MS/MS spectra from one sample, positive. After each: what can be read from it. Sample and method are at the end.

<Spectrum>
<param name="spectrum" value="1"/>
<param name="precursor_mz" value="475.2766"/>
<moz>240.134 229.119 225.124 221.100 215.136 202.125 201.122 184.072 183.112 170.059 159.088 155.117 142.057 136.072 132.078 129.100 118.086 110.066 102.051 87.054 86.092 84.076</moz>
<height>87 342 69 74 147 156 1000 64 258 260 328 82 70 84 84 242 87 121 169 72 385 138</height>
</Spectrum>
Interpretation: Tentative composition C21H39N4O8+. Eluted at 3.5 min.

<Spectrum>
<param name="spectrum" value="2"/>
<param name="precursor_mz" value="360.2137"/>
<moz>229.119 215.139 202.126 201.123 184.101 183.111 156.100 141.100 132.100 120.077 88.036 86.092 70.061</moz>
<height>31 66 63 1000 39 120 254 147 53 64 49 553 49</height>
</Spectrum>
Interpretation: Composition C16H30N3O6+; not identified further. This scan alone may not settle the call. Eluted at 3.8 min.

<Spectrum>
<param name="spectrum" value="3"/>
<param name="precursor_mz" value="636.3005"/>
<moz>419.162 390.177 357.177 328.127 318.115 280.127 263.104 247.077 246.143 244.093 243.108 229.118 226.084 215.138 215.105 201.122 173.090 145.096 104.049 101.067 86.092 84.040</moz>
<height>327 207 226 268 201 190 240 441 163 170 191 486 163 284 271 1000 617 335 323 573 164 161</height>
<ann>"" "" "" "" "" "" "" "" "" "" "" "C10H17N2O4+" "C10H8N7+" "" "C10H11N6+" "" "" "" "C7H6N+" "" "" ""</ann>
</Spectrum>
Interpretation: C28H42N7O10+; most likely C28H41N7O10 as [M+H]+. No structure assigned. Eluted at 3.6 min.

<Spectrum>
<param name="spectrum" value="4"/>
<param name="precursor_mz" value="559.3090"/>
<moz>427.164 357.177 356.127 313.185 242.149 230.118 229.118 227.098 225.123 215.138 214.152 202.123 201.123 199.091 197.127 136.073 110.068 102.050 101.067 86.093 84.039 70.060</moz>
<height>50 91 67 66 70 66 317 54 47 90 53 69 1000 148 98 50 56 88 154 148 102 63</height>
<ann>"" "C15H25N4O6+" "" "C13H29O8+" "C11H20N3O3+" "C14H16NO2+" "C10H17N2O4+" "C5H15N4O6+" "C11H17N2O3+" "C10H19N2O3+" "" "C13H16NO+" "C9H17N2O3+" "" "" "" "" "" "" "" "" ""</ann>
</Spectrum>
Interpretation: C24H43N6O9+; most likely C24H42N6O9 as [M+H]+. No structure assigned. Eluted at 3.6 min.

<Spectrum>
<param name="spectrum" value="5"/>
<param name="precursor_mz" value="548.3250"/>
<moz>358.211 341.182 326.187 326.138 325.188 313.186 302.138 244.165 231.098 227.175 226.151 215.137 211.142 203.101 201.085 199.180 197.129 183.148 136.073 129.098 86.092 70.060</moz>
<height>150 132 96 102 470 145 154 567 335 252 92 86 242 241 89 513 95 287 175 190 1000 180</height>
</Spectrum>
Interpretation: Tentative composition C27H50NO8S+. The call may need more than this one scan. Much of the strong signal is not assigned to this ion. Eluted at 3.7 min.

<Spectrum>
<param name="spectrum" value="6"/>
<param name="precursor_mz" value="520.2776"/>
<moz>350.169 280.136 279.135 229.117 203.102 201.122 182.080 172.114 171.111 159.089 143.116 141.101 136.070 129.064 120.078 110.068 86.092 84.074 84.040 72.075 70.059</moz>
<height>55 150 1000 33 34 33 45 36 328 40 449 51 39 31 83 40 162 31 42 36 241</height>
<ann>"C12H24N5O7+ (C13H14 lost)" "" "C14H19N2O4+" "" "" "" "C9H12NO3+" "" "" "" "" "" "" "" "" "" "" "" "" "" ""</ann>
</Spectrum>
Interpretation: C25H38N5O7+; most likely C25H37N5O7 as [M+H]+. No structure assigned. Eluted at 3.6 min.

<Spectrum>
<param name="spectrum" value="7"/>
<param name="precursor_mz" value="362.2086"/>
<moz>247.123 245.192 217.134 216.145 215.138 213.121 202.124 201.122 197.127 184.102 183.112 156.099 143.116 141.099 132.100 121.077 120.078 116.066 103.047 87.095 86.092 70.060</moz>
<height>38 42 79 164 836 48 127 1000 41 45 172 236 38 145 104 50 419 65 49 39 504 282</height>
<ann>"" "" "C13H17N2O+ (C6H11NO3 lost)" "" "C10H19N2O3+ (C9H9NO lost)" "" "" "C9H17N2O3+ (C10H11NO lost)" "" "" "" "" "" "" "" "C7H9N2+" "" "" "" "" "" ""</ann>
</Spectrum>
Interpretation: Tentatively Phe-Pro-Val, CC(C)C(NC(=O)C1CCCN1C(=O)C(N)Cc1ccccc1)C(=O)O or a related isomer (C19H27N3O4, [M+H]+). Eluted at 3.7 min.
Candidates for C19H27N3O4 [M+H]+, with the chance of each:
- Phe-Pro-Val, CC(C)C(NC(=O)C1CCCN1C(=O)C(N)Cc1ccccc1)C(=O)O: 60%
- none of these: 40%

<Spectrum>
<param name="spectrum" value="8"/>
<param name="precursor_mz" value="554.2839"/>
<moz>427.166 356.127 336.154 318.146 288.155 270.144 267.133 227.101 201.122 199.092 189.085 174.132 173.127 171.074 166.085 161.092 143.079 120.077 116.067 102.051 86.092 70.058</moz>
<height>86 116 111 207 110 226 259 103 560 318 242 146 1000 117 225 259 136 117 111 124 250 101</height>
<ann>"" "" "C16H22N3O5+" "C16H20N3O4+" "C12H22N3O5+" "C12H20N3O4+" "" "" "" "C5H15N2O6+" "" "" "" "" "C7H10N4O+•" "C6H13N2O3+" "" "" "" "" "" ""</ann>
</Spectrum>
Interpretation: C25H40N5O9+; most likely C25H39N5O9 as [M+H]+. No structure assigned. Eluted at 3.7 min.
Candidates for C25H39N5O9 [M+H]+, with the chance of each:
- CC(C)CC(NC(=O)C(N)CO)C(=O)NC(CO)C(=O)NC(C(=O)NC(Cc1ccccc1)C(=O)O)C(C)O (in silico): 7%
- CCC(C)C(NC(=O)C(N)CO)C(=O)NC(CO)C(=O)NC(C(=O)NC(Cc1ccccc1)C(=O)O)C(C)O (in silico): 4%
- none of these: 89%

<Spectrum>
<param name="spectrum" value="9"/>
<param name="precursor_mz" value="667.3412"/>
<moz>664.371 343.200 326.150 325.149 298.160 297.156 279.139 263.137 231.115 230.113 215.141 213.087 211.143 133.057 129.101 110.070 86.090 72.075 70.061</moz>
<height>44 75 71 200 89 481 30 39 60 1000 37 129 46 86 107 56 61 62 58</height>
<ann>"" "" "" "" "" "" "" "" "" "C9H16N3O4+" "" "C9H13N2O4+" "C11H19N2O2+" "" "" "" "" "" ""</ann>
</Spectrum>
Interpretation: Tentative composition C29H47N8O10+. Eluted at 3.6 min.

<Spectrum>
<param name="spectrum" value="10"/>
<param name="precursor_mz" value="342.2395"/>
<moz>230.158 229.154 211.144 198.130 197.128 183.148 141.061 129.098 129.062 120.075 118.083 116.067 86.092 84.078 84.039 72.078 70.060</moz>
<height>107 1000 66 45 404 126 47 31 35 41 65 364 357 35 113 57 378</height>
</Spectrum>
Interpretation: [M+H]+ of C17H31N3O4: diprotin A, CCC(C)C(N)C(=O)N1CCCC1C(=O)NC(C(=O)O)C(C)CC, or an isomer much like it. Eluted at 3.7 min.

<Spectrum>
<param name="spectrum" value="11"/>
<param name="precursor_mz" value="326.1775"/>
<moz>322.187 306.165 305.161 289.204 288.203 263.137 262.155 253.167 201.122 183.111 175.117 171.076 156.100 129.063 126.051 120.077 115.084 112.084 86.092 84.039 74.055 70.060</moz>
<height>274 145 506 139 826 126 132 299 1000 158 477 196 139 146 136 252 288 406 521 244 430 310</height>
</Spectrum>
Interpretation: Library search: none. No formula scored well. By mass alone: 171.076 C7H11N2O3+. Eluted at 3.7 min.

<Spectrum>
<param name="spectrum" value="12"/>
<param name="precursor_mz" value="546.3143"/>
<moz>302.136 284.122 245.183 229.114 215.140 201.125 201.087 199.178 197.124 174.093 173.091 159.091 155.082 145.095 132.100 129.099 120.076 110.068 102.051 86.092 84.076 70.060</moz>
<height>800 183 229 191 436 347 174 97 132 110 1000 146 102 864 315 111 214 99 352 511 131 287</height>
<ann>"C12H20N3O6+" "" "" "C5H17N4O6+" "C10H19N2O3+" "C12H15N3+•" "C8H13N2O4+" "" "C5H17N4O4+" "" "" "" "C7H11N2O2+" "" "" "" "" "" "" "" "" ""</ann>
</Spectrum>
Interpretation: Tentative composition C24H44N5O9+. Eluted at 3.8 min.

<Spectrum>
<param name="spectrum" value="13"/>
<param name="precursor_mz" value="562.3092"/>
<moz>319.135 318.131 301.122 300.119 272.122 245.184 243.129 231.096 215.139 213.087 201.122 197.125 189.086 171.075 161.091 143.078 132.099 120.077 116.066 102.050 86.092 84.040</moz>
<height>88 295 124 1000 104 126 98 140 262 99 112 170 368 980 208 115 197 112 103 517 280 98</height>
<ann>"" "" "" "C12H18N3O6+" "" "" "C6H19N4O6+" "C7H13N5O4+•" "C10H19N2O3+" "C9H13N2O4+" "" "C5H17N4O4+" "" "C5H9N5O2+•" "" "" "" "" "" "" "" ""</ann>
</Spectrum>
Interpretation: C24H44N5O10+; most likely C24H43N5O10 as [M+H]+. No structure assigned. Eluted at 3.8 min.

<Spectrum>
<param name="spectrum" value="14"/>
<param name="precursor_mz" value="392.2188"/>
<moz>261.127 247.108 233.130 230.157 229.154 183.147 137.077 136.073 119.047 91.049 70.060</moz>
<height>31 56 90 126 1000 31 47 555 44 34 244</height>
<ann>"" "C13H15N2O3+ (C7H15NO2 lost)" "C13H17N2O2+ (C7H13NO3 lost)" "" "C11H21N2O3+ (C9H9NO2 lost)" "" "" "" "" "" ""</ann>
</Spectrum>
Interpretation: Tentatively Tyr-Pro-Ile, CCC(C)C(NC(=O)C1CCCN1C(=O)C(N)Cc1ccc(O)cc1)C(=O)O or a related isomer (C20H29N3O5, [M+H]+). Eluted at 3.5 min.
Candidates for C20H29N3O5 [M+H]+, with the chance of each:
- Tyr-Pro-Ile, CCC(C)C(NC(=O)C1CCCN1C(=O)C(N)Cc1ccc(O)cc1)C(=O)O: 11%
- Tyr-Pro-Leu, CC(C)CC(NC(=O)C1CCCN1C(=O)C(N)Cc1ccc(O)cc1)C(=O)O: 9%
- none of these: 80%

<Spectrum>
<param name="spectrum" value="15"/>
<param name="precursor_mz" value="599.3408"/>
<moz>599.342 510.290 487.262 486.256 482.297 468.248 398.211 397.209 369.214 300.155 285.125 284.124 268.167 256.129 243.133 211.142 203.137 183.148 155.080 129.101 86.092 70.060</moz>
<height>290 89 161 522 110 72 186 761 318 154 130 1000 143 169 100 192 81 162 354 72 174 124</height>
<ann>"C27H47N6O9+ precursor" "C24H40N5O7+ (C3H7NO2 lost)" "" "C21H36N5O8+ (C6H11NO lost)" "C23H40N5O6+ (C4H7NO3 lost)" "" "" "C18H29N4O6+" "" "C13H22N3O5+" "" "C12H18N3O5+" "" "C11H18N3O4+" "C11H19N2O4+" "C9H17N5O+•" "" "" "C5H9N5O+•" "" "" ""</ann>
</Spectrum>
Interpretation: C27H47N6O9+; most likely C27H46N6O9 as [M+H]+. No structure assigned. This scan alone may not settle the call. Eluted at 3.6 min.

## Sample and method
Organism or sample type: Homo sapiens
Instrument: maXis
This injection: clinical group: cystic fibrosis; material: sputum; extract: ethyl acetate and methanol; method: Bruker maXis Impact II, C18 reversed-phase LC-MS/MS
Project: Longitudinal CF Sputum Samples
Repository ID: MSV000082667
